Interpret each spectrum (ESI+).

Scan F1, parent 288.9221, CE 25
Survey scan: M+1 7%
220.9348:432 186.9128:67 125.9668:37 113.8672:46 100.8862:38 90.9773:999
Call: Likely inorganic or metal-containing ion. tR 2.9 min.

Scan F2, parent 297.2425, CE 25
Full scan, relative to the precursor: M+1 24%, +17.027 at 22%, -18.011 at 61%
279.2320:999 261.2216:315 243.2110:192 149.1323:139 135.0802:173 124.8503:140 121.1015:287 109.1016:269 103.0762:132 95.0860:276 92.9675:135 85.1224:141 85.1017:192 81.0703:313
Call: Ion formula C18H33O3+; adduct and structure open. tR 2.9 min.
Peak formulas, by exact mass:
- 261.2216 C18H29O+
- 243.2110 C18H27+
- 149.1323 C11H17+
- 135.0802 C9H11O+
- 121.1015 C9H13+
- 109.1016 C8H13+
- 103.0762 C5H11O2+
- 95.0860 C7H11+
- 85.1017 C6H13+
- 81.0703 C6H9+

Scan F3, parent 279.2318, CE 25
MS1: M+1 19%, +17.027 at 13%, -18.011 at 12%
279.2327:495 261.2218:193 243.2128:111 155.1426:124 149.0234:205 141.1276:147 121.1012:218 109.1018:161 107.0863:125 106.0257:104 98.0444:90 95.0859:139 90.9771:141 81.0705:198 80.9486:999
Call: Ion formula C18H31O2+; adduct and structure open. tR 2.9 min.

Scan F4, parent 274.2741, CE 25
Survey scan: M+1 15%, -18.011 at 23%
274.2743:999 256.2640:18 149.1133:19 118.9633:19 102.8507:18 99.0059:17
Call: Tentative composition C16H36NO2+. tR 2.9 min.

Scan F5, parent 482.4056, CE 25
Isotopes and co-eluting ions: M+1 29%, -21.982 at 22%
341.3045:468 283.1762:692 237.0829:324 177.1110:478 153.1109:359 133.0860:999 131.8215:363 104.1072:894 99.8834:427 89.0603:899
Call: Ion formula C25H56NO7+; adduct and structure open. A better scan would help confirm this. tR 2.9 min.
Peak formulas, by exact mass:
- 283.1762 C12H27O7+

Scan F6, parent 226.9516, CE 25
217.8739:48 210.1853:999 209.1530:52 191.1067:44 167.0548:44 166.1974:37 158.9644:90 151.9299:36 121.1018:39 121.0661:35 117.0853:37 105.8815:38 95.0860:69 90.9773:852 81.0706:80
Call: Reads as salt cluster ion (C3HO4F3Na3+). A better scan would help confirm this. The spectrum may be mixed. tR 2.8 min.

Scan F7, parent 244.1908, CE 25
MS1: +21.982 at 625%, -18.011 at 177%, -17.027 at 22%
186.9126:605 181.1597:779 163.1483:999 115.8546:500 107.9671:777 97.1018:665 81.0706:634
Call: Tentative composition C13H26NO3+. tR 2.9 min.
Peak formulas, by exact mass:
- 181.1597 C12H21O+
- 163.1483 C12H19+
- 97.1018 C7H13+
- 81.0706 C6H9+

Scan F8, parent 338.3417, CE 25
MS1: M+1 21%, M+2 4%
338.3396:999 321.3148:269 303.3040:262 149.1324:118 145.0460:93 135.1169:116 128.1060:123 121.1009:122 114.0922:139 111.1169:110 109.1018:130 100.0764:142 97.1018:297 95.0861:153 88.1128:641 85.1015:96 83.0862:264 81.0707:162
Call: Fragments with one fitting formula: 114.0922 C6H12NO+, 111.1169 C8H15+, 109.1018 C8H13+, 100.0764 C5H10NO+, 97.1018 C7H13+, 95.0861 C7H11+, 88.1128 C5H14N+, 85.1015 C6H13+, 83.0862 C6H11+, 81.0707 C6H9+. tR 2.9 min.

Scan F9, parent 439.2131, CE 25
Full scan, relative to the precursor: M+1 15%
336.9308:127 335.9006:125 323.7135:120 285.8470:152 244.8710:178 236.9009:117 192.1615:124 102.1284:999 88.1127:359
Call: Tentative formulas, best first: C27H27N4O2+, score 0.33. Fragments with one fitting formula: 102.1284 C6H16N+, 88.1127 C5H14N+. tR 2.9 min.

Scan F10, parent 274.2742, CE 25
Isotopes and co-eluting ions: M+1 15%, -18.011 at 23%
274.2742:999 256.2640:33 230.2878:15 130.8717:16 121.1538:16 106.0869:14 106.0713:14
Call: Ion formula C16H36NO2+; adduct and structure open. tR 2.8 min.

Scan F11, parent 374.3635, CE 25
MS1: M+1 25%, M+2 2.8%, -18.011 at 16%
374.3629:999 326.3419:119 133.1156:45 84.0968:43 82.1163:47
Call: Tentative composition C22H48NO3+. A better scan would help confirm this. tR 2.8 min.

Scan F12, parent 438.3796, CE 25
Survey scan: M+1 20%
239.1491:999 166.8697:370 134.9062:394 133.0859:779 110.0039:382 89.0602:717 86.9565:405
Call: Ion formula C23H52NO6+; adduct and structure open. tR 2.7 min.

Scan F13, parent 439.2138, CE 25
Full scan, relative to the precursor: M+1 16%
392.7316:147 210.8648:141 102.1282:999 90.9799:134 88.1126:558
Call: Fragments with one fitting formula: 102.1282 C6H16N+, 88.1126 C5H14N+. tR 2.7 min.

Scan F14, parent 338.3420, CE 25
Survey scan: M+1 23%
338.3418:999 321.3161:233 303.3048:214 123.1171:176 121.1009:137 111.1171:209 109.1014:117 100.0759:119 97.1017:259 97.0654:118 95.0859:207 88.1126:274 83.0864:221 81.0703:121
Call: Likely the lipid FA 22:1 amide (C22H43NO, [M+H]+). tR 2.7 min.
Peak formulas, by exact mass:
- 338.3418 C22H44NO+ precursor
- 321.3161 C22H41O+
- 123.1171 C9H15+
- 121.1009 C9H13+
- 111.1171 C8H15+
- 109.1014 C8H13+
- 100.0759 C5H10NO+
- 97.1017 C7H13+
- 97.0654 C6H9O+
- 95.0859 C7H11+
- 88.1126 C5H14N+
- 83.0864 C6H11+
- 81.0703 C6H9+

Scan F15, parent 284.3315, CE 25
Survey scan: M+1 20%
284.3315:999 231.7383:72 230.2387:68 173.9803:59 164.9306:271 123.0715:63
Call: Tentative composition C19H42N+. tR 2.8 min.

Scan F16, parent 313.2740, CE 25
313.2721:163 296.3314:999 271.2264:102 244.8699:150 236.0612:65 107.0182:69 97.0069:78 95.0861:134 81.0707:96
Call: Tentative composition C19H37O3+. A better scan would help confirm this. Much of the strong signal is not assigned to this ion. The spectrum may be mixed. tR 2.7 min.

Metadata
Species: Homo sapiens
MS platform: Thermo Q Exactive Orbitrap
Strain: RCC4
Material: renal cancer cells
Extract: methanol-chloroform lipid extraction
Genotype: STBD1 knockdown (shSTBD1)
Medium: DMEM with 10% fetal bovine serum
Method: positive ion mode
Data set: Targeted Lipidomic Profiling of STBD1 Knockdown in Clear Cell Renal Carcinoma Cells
